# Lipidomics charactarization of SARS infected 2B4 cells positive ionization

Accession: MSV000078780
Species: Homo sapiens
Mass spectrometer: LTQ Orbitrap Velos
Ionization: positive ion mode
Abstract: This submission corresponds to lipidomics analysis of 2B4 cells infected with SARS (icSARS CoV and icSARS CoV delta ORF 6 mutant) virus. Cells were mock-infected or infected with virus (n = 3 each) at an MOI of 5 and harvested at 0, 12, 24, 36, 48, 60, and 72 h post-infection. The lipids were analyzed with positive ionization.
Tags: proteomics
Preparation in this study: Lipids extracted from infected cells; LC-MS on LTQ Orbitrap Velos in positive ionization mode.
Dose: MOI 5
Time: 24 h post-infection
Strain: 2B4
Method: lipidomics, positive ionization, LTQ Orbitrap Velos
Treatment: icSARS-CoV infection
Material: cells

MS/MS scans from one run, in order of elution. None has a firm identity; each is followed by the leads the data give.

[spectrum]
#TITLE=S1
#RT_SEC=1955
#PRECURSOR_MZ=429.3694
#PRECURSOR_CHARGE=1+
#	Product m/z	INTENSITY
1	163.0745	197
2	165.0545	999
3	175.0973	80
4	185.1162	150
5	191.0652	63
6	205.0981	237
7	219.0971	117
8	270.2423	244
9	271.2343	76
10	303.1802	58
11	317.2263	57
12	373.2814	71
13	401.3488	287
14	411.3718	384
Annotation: Best ion formula, uncertain: C29H49O2+. Some main peaks are unassigned, so the spectrum may be mixed.

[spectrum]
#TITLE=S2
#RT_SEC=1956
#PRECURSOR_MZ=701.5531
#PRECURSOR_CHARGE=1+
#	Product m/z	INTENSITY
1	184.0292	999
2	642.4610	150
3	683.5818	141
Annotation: Ion C39H78N2O6P+, likely [M+H]+ of C39H77N2O6P; structure open. A better scan would help confirm this. (p = 0.81)

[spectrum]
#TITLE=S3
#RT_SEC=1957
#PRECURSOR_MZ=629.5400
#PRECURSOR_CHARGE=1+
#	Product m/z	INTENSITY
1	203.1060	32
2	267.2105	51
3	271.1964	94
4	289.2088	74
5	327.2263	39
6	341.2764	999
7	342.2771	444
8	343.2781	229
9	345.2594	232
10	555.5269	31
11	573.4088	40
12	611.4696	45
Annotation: Ranked ion formulas (unconfirmed): C36H73N2O6+ (58% of fragment height). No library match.

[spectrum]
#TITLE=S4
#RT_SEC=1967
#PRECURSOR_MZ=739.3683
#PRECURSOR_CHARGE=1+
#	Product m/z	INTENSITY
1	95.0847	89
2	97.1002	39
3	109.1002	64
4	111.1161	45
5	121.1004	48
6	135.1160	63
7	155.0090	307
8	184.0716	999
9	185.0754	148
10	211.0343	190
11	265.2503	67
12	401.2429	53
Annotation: Fragments with one fitting formula: 135.1160 C10H15+, 109.1002 C8H13+, 95.0847 C7H11+. No confident formula. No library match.

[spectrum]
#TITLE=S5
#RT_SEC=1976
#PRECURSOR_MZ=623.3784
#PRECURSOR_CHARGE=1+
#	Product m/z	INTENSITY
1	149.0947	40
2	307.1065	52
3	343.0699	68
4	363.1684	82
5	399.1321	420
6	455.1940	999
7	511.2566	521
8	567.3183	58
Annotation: Ranked ion formulas (unconfirmed): C40H51N2O4+ (97% of fragment height). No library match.

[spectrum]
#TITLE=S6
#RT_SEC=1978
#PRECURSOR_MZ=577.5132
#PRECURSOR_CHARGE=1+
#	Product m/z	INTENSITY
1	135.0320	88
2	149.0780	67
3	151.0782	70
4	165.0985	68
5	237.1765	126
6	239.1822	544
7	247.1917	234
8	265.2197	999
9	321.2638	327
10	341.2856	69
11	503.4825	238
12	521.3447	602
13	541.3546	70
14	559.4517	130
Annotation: Best ion formula, uncertain: C37H69O4+. A better scan would help confirm this.

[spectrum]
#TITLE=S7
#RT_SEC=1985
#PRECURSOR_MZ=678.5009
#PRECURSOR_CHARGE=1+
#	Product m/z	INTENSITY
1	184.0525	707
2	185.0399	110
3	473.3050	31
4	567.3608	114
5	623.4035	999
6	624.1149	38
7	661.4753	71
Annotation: Composition C36H73NO8P+; not identified further. A better scan would help confirm this. Some main peaks are unassigned, so the spectrum may be mixed.

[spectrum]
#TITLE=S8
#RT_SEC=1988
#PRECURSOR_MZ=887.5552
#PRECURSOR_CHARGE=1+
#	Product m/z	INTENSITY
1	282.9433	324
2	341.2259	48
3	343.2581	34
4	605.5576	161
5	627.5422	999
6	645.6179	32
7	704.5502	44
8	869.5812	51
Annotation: Probably PI 38:4, C47H83O13P, as [M+H]+. A better scan would help confirm this. (p = 0.70).
Fragment ions: 605.5576 C36H78O4P+

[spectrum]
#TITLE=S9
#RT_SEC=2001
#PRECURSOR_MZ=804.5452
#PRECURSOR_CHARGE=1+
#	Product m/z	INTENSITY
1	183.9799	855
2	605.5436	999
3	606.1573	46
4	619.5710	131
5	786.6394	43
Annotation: Best ion formula, uncertain: C46H79NO8P+. A better scan would help confirm this. (p = 0.69).
Fragment ions: 605.5436 C39H73O4+

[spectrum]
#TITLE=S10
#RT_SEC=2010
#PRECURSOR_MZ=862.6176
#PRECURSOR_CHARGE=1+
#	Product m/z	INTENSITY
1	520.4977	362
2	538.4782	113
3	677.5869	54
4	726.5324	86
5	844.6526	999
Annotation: Best ion formula, uncertain: C46H88NO13+. A better scan would help confirm this. Some main peaks are unassigned, so the spectrum may be mixed.

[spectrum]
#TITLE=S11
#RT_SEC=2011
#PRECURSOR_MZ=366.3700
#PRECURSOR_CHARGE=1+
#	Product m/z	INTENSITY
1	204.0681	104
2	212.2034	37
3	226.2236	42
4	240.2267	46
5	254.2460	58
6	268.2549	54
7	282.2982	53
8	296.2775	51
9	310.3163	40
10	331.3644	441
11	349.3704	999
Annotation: Composition C24H48NO+; not identified further. A better scan would help confirm this.

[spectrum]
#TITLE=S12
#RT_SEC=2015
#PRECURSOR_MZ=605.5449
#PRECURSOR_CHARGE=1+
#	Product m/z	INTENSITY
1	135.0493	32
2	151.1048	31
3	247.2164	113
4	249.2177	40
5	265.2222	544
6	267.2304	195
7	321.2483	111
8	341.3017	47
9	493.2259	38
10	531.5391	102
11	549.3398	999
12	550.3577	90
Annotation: Composition C39H73O4+; not identified further. A better scan would help confirm this.

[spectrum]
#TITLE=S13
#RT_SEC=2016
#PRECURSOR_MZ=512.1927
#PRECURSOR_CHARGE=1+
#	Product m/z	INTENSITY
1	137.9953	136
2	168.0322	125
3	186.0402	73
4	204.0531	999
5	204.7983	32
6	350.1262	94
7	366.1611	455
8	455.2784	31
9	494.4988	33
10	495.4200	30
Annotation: Composition C20H34NO14+; not identified further. A better scan would help confirm this. Some main peaks are unassigned, so the spectrum may be mixed.

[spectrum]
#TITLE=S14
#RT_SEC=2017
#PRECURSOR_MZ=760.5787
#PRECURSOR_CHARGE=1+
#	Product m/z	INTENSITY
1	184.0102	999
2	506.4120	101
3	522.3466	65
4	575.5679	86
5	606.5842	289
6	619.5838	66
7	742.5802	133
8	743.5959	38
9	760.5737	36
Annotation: Best ion formula, uncertain: C42H83NO8P+. A better scan would help confirm this.

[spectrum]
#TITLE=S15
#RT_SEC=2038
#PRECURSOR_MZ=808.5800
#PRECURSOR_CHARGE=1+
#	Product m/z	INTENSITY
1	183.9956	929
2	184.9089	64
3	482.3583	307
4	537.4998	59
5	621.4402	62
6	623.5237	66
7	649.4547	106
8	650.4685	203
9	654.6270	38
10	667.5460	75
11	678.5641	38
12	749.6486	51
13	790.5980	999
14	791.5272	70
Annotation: Best ion formula, uncertain: C46H83NO8P+.

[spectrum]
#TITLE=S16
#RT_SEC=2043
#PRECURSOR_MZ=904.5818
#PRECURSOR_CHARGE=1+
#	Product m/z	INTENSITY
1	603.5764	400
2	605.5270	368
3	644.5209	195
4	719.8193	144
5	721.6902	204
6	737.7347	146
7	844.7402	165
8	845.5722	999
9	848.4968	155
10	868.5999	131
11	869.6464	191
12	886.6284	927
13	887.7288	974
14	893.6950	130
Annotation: Best ion formula, uncertain: C47H87NO13P+. A better scan would help confirm this.

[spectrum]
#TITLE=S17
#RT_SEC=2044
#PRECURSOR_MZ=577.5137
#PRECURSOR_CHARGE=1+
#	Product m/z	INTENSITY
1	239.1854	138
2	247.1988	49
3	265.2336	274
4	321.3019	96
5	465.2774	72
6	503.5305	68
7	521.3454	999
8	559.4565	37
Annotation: Best ion formula, uncertain: C37H69O4+. A better scan would help confirm this. Some main peaks are unassigned, so the spectrum may be mixed.

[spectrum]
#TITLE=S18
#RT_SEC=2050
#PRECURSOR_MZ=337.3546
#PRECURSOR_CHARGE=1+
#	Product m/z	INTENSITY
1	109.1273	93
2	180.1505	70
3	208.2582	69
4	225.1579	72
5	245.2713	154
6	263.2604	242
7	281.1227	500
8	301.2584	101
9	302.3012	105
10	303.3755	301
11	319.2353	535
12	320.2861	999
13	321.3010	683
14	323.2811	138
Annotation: Best ion formula, uncertain: C22H45N2+. Some main peaks are unassigned, so the spectrum may be mixed.

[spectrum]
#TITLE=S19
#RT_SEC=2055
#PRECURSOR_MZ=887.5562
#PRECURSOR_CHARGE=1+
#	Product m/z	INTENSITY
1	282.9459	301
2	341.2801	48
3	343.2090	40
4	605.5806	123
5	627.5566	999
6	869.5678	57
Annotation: Ion C45H85NaO13P+, likely [M+Na]+ of C45H85O13P; structure open. Class: Glycerophospholipids. A better scan would help confirm this. (p = 0.88).
Fragment ions: 282.9459 C6H4O11P+; 343.2090 C18H31O6+

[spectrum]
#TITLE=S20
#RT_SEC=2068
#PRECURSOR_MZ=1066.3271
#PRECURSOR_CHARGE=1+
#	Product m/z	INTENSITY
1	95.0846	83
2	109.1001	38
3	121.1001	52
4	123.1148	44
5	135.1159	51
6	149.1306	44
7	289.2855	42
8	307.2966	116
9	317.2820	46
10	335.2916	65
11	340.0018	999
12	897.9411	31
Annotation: Fragments with one fitting formula: 135.1159 C10H15+, 121.1001 C9H13+, 95.0846 C7H11+. No confident formula. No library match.

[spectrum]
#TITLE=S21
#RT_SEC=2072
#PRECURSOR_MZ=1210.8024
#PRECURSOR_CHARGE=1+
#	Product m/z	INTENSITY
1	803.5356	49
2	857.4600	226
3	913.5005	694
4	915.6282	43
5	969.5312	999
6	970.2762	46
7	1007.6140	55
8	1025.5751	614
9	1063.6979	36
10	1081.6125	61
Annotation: Best ion formula, uncertain: C61H109N11NaO12+. A better scan would help confirm this. (p = 0.72).
Chance of each structure for C61H109N11O12 [M+Na]+: Cyclosporin B, CC=CCC(C)C(O)C1C(=O)NC(C)C(=O)N(C)CC(=O)N(C)C(CC(C)C)C(=O)NC(C(C)C)C(=O)N(C)C(CC(C)C)C(=O)NC(C)C(=O)NC(C)C(=O)N(C)C(CC(C)C)C(=O)N(C)C(CC(C)C)C(=O)N(C)C(C(C)C)C(=O)N1C 0.04; Cyclosporin E, CC=CCC(C)C(O)C1C(=O)NC(CC)C(=O)N(C)CC(=O)N(C)C(CC(C)C)C(=O)NC(C(C)C)C(=O)N(C)C(CC(C)C)C(=O)NC(C)C(=O)NC(C)C(=O)N(C)C(CC(C)C)C(=O)N(C)C(CC(C)C)C(=O)NC(C(C)C)C(=O)N1C 0.04; cyclosporin A metabolite M21, CC=CCC(C)C(O)C1C(=O)NC(CC)C(=O)N(C)CC(=O)NC(CC(C)C)C(=O)NC(C(C)C)C(=O)N(C)C(CC(C)C)C(=O)NC(C)C(=O)NC(C)C(=O)N(C)C(CC(C)C)C(=O)N(C)C(CC(C)C)C(=O)N(C)C(C(C)C)C(=O)N1C 0.03; none of these 0.89
Fragment ions: 913.5005 C42H70N10NaO11+; 969.5312 C45H74N10NaO12+; 1007.6140 C50H84N10NaO10+

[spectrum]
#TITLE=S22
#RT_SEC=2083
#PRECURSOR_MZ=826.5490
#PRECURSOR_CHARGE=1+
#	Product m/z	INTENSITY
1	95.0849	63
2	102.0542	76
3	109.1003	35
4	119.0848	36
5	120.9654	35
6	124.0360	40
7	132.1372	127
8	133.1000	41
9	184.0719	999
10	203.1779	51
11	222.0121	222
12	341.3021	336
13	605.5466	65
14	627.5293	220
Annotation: Fragments with one fitting formula: 132.1372 C7H18NO+, 102.0542 C4H8NO2+, 95.0849 C7H11+. No confident formula. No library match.

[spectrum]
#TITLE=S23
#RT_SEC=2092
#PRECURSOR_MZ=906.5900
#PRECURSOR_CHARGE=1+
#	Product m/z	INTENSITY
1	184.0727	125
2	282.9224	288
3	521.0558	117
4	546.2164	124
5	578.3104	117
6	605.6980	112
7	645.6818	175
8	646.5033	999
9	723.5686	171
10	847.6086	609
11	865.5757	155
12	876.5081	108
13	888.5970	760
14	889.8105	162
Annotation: Best ion formula, uncertain: C47H87NO13P+. The selected precursor is its M+2 isotope peak.

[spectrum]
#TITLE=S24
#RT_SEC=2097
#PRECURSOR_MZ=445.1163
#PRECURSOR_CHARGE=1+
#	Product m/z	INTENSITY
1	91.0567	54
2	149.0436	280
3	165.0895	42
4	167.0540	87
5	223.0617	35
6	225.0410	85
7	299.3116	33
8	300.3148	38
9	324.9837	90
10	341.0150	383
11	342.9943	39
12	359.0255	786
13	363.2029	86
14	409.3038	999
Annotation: Reads as siloxane background ion. (p = 0.95)

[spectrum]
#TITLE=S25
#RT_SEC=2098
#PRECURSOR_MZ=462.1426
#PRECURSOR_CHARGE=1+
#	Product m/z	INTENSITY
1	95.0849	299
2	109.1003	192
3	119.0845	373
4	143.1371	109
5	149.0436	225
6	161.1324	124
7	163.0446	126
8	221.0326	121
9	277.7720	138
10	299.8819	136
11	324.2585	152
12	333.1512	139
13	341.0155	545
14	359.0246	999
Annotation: Fragments with one fitting formula: 119.0845 C9H11+, 109.1003 C8H13+, 95.0849 C7H11+. No confident formula. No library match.

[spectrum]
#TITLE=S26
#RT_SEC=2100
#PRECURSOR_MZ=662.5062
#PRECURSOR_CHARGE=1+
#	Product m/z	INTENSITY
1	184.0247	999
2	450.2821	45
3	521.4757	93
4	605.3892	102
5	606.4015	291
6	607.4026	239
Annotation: Best ion formula, uncertain: C36H73NO7P+. A better scan would help confirm this.

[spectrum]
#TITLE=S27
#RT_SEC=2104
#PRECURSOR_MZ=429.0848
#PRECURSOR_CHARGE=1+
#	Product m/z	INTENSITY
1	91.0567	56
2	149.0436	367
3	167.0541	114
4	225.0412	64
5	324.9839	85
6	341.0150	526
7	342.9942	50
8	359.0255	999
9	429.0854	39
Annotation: Reads as siloxane background ion. (p = 0.95)

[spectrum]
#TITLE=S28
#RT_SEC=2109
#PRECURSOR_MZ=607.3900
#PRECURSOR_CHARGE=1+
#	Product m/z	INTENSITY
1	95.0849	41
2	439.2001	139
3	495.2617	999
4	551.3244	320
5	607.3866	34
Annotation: Ion C38H56O4P+, likely [M+H]+ of C38H55O4P; structure open. (p = 0.86).
Chance of each structure for C38H55O4P [M+H]+: CC(C)(C)c1ccc(OP(=O)(Oc2ccc(C(C)(C)C)cc2C(C)(C)C)Oc2ccc(C(C)(C)C)cc2C(C)(C)C)cc1 (in silico) 0.16; (2-tert-butylphenyl) bis(2,4-ditert-butylphenyl) phosphate, CC(C)(C)c1ccc(OP(=O)(Oc2ccccc2C(C)(C)C)Oc2ccc(C(C)(C)C)cc2C(C)(C)C)c(C(C)(C)C)c1 0.04; none of these 0.80
Fragment ions: 95.0849 C7H11+; 439.2001 C26H32O4P+; 495.2617 C30H40O4P+; 551.3244 C34H48O4P+ loss of C4H8; 607.3866 C38H56O4P+ precursor

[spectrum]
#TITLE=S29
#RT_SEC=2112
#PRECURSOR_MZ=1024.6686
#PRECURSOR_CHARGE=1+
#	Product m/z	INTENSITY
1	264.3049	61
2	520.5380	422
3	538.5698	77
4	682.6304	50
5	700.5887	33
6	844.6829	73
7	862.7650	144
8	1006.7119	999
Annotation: Best ion formula, uncertain: C52H98NO18+. A better scan would help confirm this. Some main peaks are unassigned, so the spectrum may be mixed.
